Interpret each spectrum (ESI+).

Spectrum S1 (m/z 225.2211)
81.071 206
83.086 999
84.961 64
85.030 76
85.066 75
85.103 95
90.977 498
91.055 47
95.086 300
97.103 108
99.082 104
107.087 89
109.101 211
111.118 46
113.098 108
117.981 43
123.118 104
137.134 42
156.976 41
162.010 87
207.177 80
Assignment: Ion C15H29O+, likely [M+H]+ of C15H28O; structure open. Confidence 0.73. Eluted at 6.3 min.
Structure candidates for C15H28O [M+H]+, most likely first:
- 0.08 Cyclopentadecanone, O=C1CCCCCCCCCCCCCC1
- 0.03 Pentadec-8-en-2-one, CCCCCCC=CCCCCCC(C)=O
- 0.89 not listed
Annotated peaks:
- m/z 137.134 C10H17+
- m/z 123.118 C9H15+
- m/z 113.098 C7H13O+
- m/z 111.118 C8H15+
- m/z 109.101 C8H13+
- m/z 107.087 C8H11+
- m/z 99.082 C6H11O+
- m/z 97.103 C7H13+
- m/z 95.086 C7H11+
- m/z 85.103 C6H13+
- m/z 85.066 C5H9O+
- m/z 83.086 C6H11+
- m/z 81.071 C6H9+

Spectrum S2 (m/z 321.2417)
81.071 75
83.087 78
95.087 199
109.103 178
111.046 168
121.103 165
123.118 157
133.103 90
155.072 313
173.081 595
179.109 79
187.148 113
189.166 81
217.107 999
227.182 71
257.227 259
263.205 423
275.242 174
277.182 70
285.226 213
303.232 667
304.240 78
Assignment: Composition C20H33O3+; not identified further. A better scan would help confirm this. Eluted at 6.4 min.

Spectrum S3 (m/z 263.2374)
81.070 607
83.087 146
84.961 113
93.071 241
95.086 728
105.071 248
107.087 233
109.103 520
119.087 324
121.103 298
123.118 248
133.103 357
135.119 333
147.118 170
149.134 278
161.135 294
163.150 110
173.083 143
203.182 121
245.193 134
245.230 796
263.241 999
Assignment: Small ions: 163.150 C12H19+, 149.134 C11H17+, 147.118 C11H15+, 135.119 C10H15+, 123.118 C9H15+, 121.103 C9H13+, 119.087 C9H11+, 109.103 C8H13+, 107.087 C8H11+, 105.071 C8H9+, 95.086 C7H11+, 93.071 C7H9+, 83.087 C6H11+, 81.070 C6H9+. No confident formula. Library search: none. Eluted at 6.4 min.

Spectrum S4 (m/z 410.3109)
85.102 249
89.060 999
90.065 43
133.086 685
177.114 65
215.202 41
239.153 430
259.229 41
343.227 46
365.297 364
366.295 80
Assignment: Candidate ion formulas, none certain: C20H44NO7+, score 0.52. Top candidate: [M+NH4]+ of C20H40O7. Assuming C20H44NO7+: main product ions: 259.229 C15H31O3+, 215.202 C13H27O2+, 177.114 C8H17O4+, 133.086 C6H13O3+, 89.060 C4H9O2+, 85.102 C6H13+. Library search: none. Eluted at 6.5 min.

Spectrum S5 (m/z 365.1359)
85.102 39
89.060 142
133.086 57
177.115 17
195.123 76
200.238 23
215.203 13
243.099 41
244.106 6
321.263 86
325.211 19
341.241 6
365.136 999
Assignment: [M+Na]+ of C20H22O5; a weak lead is Di(propylene glycol) dibenzoate, CC(COCC(C)OC(=O)c1ccccc1)OC(=O)c1ccccc1 or something close to it. Confidence 0.56. Eluted at 6.5 min.
Structure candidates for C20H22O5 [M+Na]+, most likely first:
- 0.12 Di(propylene glycol) dibenzoate, CC(COCC(C)OC(=O)c1ccccc1)OC(=O)c1ccccc1
- 0.05 3-(3-benzoyloxypropoxy)propyl benzoate, O=C(OCCCOCCCOC(=O)c1ccccc1)c1ccccc1
- 0.83 not listed
Annotated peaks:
- m/z 365.136 C20H22NaO5+ precursor
- m/z 243.099 C13H16NaO3+
- m/z 85.102 C6H13+

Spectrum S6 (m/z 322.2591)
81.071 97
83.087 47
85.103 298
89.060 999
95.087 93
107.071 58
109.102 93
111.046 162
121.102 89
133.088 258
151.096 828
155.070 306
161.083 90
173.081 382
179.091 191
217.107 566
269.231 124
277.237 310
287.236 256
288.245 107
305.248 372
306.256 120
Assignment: Ion C16H36NO5+, likely [M+NH4]+ of C16H32O5; structure open. Confidence 0.80. Eluted at 6.5 min.
Structure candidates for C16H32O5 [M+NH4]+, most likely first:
- 0.11 CCCCCCCCCOCCOCCOCCOC=O (in silico)
- 0.89 not listed
Annotated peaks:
- m/z 277.237 C15H33O4+
- m/z 179.091 C7H15O5+
- m/z 173.081 C8H13O4+
- m/z 161.083 C7H13O4+
- m/z 155.070 C8H11O3+
- m/z 151.096 C6H15O4+
- m/z 133.088 C6H13O3+
- m/z 121.102 C9H13+
- m/z 111.046 C6H7O2+
- m/z 109.102 C8H13+
- m/z 107.071 C4H11O3+
- m/z 95.087 C7H11+
- m/z 89.060 C4H9O2+
- m/z 85.103 C6H13+
- m/z 83.087 C6H11+
- m/z 81.071 C6H9+

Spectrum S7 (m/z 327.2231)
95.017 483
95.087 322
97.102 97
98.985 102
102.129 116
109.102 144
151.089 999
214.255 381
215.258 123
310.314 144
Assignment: Small ions: 109.102 C8H13+, 102.129 C6H16N+, 97.102 C7H13+, 95.087 C7H11+. No confident formula. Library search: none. Eluted at 6.6 min.

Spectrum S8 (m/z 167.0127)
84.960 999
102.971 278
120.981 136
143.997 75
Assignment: Reads as inorganic or metal-containing ion. Confidence 0.80. Eluted at 6.6 min.

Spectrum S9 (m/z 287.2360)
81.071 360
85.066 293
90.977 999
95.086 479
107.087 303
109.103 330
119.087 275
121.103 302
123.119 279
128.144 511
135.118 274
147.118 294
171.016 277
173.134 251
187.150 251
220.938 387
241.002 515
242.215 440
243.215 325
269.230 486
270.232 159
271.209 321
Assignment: Precursor loses CH3NO to 242.215. Small ions: 135.118 C10H15+, 123.119 C9H15+, 121.103 C9H13+, 119.087 C9H11+, 109.103 C8H13+, 107.087 C8H11+, 95.086 C7H11+, 85.066 C5H9O+, 81.071 C6H9+. No confident formula. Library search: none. Eluted at 6.6 min.

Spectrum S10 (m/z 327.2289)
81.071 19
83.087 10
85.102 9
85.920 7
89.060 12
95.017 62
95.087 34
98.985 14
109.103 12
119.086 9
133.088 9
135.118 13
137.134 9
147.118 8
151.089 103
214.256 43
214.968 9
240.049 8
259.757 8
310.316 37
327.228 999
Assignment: Tentative composition C20H32NaO2+. This ion alone may not settle the call. Eluted at 6.6 min.

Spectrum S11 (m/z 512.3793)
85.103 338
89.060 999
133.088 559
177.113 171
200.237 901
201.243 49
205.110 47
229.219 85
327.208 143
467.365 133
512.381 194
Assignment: Small ions: 89.060 C4H9O2+, 85.103 C6H13+. No confident formula. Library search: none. Eluted at 6.8 min.

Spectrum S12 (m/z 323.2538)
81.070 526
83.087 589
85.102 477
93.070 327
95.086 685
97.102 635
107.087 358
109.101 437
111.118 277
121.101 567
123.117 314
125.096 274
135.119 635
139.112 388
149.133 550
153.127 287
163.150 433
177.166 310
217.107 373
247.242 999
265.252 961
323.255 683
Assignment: Tentative composition C18H36NaO3+. Confidence 0.78. Eluted at 6.8 min.
Annotated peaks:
- m/z 323.255 C18H36NaO3+ precursor
- m/z 153.127 C10H17O+
- m/z 149.133 C11H17+
- m/z 139.112 C9H15O+
- m/z 135.119 C10H15+
- m/z 125.096 C8H13O+
- m/z 123.117 C9H15+
- m/z 121.101 C9H13+
- m/z 111.118 C8H15+
- m/z 109.101 C8H13+
- m/z 107.087 C8H11+
- m/z 97.102 C7H13+
- m/z 95.086 C7H11+
- m/z 93.070 C7H9+
- m/z 85.102 C6H13+
- m/z 83.087 C6H11+
- m/z 81.070 C6H9+

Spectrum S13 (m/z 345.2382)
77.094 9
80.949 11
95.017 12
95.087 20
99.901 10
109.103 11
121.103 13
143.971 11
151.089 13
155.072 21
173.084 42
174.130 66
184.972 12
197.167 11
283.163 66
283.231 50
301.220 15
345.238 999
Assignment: Small ions: 109.103 C8H13+, 95.087 C7H11+. No confident formula. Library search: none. Eluted at 6.9 min.

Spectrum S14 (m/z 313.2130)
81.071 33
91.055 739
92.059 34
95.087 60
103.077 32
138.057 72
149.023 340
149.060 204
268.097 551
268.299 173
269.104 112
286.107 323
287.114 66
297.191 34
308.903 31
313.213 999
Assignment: Composition C19H30NaO2+; not identified further. This ion alone may not settle the call. Eluted at 6.9 min.

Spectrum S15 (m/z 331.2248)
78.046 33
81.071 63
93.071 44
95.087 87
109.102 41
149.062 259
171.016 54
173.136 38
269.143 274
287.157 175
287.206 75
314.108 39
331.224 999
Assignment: Small ions: 109.102 C8H13+, 95.087 C7H11+, 93.071 C7H9+, 81.071 C6H9+. No confident formula. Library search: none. Eluted at 6.9 min.

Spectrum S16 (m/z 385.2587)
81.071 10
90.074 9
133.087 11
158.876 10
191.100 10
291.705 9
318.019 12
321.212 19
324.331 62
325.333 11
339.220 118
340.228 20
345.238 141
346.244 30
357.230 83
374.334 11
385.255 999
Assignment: Tentative composition C19H38NaO6+. This ion alone may not settle the call. Eluted at 6.9 min.

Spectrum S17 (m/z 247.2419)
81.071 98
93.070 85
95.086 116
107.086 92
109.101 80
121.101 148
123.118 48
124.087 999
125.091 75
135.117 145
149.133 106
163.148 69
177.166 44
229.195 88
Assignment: Composition C18H31+; not identified further. Eluted at 6.9 min.

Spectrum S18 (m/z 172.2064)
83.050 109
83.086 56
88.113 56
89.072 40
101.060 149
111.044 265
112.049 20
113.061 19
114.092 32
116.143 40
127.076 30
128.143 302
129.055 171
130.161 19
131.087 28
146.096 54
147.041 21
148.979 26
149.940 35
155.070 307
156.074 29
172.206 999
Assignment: Tentative composition C11H26N+. The call may need more than this one scan. Eluted at 7.0 min.

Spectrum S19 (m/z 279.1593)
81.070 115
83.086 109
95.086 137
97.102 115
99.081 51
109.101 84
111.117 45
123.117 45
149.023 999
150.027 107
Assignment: Ion C16H23O4+, likely [M+H]+ of C16H22O4; structure open. Class: Benzene and substituted derivatives. Confidence 1.00. Eluted at 7.0 min.
Structure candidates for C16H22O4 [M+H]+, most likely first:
- 0.17 Dibutyl phthalate, CCCCOC(=O)c1ccccc1C(=O)OCCCC
- 0.10 Diisobutyl phthalate, CC(C)COC(=O)c1ccccc1C(=O)OCC(C)C
- 0.04 Dibutyl terephthalate, CCCCOC(=O)c1ccc(C(=O)OCCCC)cc1
- 0.69 not listed
Annotated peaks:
- m/z 149.023 C8H5O3+
- m/z 123.117 C9H15+
- m/z 111.117 C8H15+
- m/z 109.101 C8H13+
- m/z 99.081 C6H11O+
- m/z 97.102 C7H13+
- m/z 95.086 C7H11+
- m/z 83.086 C6H11+
- m/z 81.070 C6H9+

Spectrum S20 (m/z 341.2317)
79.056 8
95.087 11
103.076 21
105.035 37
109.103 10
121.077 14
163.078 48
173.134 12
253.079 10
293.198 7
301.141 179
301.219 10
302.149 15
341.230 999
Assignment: Composition C17H34NaO5+; not identified further. This ion alone may not settle the call. Eluted at 7.0 min.

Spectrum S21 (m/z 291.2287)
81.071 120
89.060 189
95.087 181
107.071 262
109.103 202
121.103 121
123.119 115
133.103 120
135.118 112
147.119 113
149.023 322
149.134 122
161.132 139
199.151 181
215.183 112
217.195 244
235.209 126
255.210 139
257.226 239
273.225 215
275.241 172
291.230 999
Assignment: Tentative composition C17H32NaO2+. A better scan would help confirm this. Confidence 0.69. Eluted at 7.0 min.
Annotated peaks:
- m/z 291.230 C17H32NaO2+ precursor
- m/z 149.134 C11H17+
- m/z 147.119 C11H15+
- m/z 135.118 C10H15+
- m/z 133.103 C10H13+
- m/z 123.119 C9H15+
- m/z 121.103 C9H13+
- m/z 109.103 C8H13+
- m/z 95.087 C7H11+
- m/z 81.071 C6H9+

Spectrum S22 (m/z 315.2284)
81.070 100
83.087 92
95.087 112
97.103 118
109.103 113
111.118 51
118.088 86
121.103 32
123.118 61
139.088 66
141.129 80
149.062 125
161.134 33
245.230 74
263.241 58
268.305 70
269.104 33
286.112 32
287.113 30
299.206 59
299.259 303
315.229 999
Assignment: Tentative composition C19H32NaO2+. This ion alone may not settle the call. Eluted at 7.0 min.

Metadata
Mass spectrometer: Q Exactive
Study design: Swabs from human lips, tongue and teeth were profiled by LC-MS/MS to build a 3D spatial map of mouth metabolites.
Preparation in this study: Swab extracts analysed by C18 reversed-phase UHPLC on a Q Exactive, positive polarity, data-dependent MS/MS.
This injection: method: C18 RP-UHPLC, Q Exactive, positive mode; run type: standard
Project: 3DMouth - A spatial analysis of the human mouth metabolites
